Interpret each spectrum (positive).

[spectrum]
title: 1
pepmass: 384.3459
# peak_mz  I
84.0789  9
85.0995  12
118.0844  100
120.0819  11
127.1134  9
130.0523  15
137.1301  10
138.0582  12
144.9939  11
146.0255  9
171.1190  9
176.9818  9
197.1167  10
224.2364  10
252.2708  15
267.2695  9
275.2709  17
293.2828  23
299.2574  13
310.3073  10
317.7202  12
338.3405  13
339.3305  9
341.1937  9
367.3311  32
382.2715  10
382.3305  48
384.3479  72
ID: The ion is C23H46NO3+. Retention time: 10.8 min.

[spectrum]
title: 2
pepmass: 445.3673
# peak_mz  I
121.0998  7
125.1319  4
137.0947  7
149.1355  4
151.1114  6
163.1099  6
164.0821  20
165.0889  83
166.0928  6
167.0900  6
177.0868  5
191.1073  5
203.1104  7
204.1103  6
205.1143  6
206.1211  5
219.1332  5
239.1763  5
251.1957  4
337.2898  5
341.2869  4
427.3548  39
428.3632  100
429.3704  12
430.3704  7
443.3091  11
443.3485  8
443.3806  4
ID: The ion is C29H49O3+. This scan alone may not settle the call. Retention time: 11.1 min.
Peak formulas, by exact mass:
- 121.0998 C9H13+
- 125.1319 C9H17+
- 137.0947 C9H13O+
- 151.1114 C10H15O+
- 163.1099 C11H15O+
- 164.0821 C10H12O2+•
- 191.1073 C12H15O2+
- 427.3548 C29H47O2+ (loss of H2O)
- 428.3632 C29H48O2+•

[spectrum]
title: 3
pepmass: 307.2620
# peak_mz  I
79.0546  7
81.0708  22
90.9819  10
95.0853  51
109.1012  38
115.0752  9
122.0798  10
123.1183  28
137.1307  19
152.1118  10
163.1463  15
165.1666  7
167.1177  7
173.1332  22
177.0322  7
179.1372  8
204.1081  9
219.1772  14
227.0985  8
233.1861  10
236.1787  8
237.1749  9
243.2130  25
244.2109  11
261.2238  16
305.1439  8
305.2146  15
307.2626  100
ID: The ion is C20H35O2+. Retention time: 11.1 min.

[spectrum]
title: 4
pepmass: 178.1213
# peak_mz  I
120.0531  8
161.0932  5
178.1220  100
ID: Ion formula probably C11H16NO+. This scan alone may not settle the call. Retention time: 10.9 min.

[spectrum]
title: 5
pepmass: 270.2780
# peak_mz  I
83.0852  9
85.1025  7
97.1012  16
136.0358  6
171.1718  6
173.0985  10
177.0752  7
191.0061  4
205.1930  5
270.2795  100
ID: The ion is C17H36NO+. Retention time: 11.0 min.

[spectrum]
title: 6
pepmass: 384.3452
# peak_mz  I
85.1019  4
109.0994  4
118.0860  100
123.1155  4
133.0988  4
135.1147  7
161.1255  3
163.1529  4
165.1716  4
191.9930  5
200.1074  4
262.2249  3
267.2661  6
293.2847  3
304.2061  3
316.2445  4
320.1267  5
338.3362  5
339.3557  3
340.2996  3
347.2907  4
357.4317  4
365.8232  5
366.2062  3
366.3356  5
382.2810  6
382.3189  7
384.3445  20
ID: Tentatively N-Stearoyl valine, CCCCCCCCCCCCCCCCCC(=O)NC(C(=O)O)C(C)C or a related isomer (C23H45NO3, [M+H]+). Class: Carboxylic acids and derivatives. Retention time: 10.8 min.
Peak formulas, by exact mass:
- 85.1019 C6H13+
- 118.0860 C5H12NO2+
- 267.2661 C18H35O+ (loss of C5H11NO2)
- 366.3356 C23H44NO2+ (loss of H2O)
- 384.3445 C23H46NO3+ precursor
Possible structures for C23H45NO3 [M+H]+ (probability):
- N-Stearoyl valine, CCCCCCCCCCCCCCCCCC(=O)NC(C(=O)O)C(C)C (14%)
- 2-(octadecanoylamino)pentanoic acid, CCCCCCCCCCCCCCCCCC(=O)NC(CCC)C(=O)O (7%)
- other (79%)

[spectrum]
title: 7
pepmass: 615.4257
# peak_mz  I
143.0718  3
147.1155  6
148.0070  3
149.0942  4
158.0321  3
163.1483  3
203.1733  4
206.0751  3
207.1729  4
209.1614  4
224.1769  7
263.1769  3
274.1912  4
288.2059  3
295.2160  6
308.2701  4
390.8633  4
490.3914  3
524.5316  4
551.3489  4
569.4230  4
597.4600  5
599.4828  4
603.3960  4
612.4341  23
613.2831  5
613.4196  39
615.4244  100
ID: Losses from the precursor: CH2O2 to 569.4230. Low-mass fragments fit 163.1483 C12H19+. Retention time: 10.8 min.

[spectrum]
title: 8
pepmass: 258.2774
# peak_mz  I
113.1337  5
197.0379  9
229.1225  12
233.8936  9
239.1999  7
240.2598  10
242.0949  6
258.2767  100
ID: Ion formula probably C16H36NO+. Retention time: 11.1 min.

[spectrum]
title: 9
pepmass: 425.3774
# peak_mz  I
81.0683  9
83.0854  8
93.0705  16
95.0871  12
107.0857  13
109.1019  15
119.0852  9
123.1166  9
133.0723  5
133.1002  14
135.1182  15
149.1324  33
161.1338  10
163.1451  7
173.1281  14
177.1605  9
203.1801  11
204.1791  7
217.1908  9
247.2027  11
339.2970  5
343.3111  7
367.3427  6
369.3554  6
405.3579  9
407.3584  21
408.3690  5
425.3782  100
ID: The ion is C30H49O+. Retention time: 10.9 min.

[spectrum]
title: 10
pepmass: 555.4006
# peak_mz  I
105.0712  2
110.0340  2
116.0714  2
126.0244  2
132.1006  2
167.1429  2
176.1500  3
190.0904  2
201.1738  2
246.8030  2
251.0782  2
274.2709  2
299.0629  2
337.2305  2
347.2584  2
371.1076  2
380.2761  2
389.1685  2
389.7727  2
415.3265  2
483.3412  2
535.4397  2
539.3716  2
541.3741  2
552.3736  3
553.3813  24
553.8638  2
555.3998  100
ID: Ion formula probably C35H55O5+. This scan alone may not settle the call. Retention time: 10.8 min.

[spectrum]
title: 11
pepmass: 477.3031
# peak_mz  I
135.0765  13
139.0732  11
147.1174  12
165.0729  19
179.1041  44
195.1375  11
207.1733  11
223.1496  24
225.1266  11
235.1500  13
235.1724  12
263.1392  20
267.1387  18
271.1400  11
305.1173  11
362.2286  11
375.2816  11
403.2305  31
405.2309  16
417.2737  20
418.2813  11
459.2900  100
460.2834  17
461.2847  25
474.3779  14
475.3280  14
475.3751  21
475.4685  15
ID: Not annotated. Retention time: 11.1 min.

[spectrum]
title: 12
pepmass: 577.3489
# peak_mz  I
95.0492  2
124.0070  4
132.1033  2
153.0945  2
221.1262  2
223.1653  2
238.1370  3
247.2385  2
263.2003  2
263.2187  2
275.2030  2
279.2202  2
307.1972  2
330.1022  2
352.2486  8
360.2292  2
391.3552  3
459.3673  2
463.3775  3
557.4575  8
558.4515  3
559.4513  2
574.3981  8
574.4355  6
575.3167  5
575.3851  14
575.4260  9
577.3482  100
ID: Ion formula probably C34H50NaO6+. This ion alone may not settle the call. Retention time: 10.9 min.

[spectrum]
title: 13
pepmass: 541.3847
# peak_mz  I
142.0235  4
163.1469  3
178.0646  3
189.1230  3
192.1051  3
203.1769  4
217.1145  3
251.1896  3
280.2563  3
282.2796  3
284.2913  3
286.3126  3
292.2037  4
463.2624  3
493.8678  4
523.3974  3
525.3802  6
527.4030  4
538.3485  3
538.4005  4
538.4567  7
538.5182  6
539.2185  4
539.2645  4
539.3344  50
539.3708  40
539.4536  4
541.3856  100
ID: Ion formula probably C34H53O5+. This scan alone may not settle the call. Retention time: 10.8 min.

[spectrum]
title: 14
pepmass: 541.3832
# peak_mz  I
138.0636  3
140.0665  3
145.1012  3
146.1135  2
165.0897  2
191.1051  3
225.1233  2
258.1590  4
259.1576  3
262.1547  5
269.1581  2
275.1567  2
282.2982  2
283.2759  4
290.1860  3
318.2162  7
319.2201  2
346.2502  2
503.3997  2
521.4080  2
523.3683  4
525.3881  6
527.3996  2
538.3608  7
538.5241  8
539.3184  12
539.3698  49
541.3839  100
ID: Ion formula probably C34H53O5+. This scan alone may not settle the call. Retention time: 10.8 min.

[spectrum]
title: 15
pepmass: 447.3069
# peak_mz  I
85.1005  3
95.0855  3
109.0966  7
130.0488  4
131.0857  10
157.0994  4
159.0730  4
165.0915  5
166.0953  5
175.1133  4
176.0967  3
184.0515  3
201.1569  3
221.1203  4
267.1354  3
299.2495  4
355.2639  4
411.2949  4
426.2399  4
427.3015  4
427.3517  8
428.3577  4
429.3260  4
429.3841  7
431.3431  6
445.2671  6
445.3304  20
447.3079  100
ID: Ion formula probably C27H43O5+. This scan alone may not settle the call. Retention time: 10.8 min.

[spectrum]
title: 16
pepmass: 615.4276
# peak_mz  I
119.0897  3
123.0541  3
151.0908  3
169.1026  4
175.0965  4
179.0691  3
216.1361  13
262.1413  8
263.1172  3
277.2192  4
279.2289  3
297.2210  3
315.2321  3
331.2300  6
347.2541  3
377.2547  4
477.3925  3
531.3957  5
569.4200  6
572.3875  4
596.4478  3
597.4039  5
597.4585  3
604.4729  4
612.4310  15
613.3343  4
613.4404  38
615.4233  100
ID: Losses from the precursor: CH2O2 to 569.4200. Retention time: 10.9 min.

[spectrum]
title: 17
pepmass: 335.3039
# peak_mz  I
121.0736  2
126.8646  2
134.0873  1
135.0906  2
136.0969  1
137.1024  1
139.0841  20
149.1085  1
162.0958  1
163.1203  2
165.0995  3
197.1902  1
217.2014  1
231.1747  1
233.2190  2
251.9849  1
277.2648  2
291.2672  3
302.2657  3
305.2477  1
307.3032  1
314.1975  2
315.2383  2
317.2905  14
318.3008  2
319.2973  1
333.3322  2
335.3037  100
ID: Ion formula probably C21H39N2O+. This scan alone may not settle the call. Retention time: 10.8 min.

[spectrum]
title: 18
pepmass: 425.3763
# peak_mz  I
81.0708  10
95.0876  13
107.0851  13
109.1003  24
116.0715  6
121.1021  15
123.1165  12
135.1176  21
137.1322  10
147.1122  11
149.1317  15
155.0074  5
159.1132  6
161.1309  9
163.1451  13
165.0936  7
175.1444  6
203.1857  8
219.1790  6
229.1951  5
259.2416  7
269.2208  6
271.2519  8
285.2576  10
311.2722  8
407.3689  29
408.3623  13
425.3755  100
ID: The ion is C30H49O+. Retention time: 10.9 min.

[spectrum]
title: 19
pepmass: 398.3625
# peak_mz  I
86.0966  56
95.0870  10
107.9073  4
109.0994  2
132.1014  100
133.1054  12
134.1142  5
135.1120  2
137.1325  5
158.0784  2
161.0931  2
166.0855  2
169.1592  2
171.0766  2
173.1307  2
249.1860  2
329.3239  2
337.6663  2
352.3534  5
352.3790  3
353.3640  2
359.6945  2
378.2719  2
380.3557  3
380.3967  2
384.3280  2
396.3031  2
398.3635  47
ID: Tentatively 4-methyl-2-(octadecanoylamino)pentanoic acid, CCCCCCCCCCCCCCCCCC(=O)NC(CC(C)C)C(=O)O or a related isomer (C24H47NO3, [M+H]+). This scan alone may not settle the call. Retention time: 11.1 min.
Peak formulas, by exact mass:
- 86.0966 C5H12N+
- 132.1014 C6H14NO2+
- 137.1325 C10H17+
- 352.3534 C23H46NO+ (loss of CH2O2)
- 398.3635 C24H48NO3+ precursor
Possible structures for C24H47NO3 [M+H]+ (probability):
- 4-methyl-2-(octadecanoylamino)pentanoic acid, CCCCCCCCCCCCCCCCCC(=O)NC(CC(C)C)C(=O)O (19%)
- 2-(octadecanoylamino)hexanoic acid, CCCCCCCCCCCCCCCCCC(=O)NC(CCCC)C(=O)O (11%)
- other (70%)

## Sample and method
Organism or sample type: Mus musculus
Instrument: maXis
Preparation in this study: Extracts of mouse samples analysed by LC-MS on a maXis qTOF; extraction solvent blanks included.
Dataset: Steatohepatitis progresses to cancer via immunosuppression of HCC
Tags: HCC, NAFLD, NASH
Accession: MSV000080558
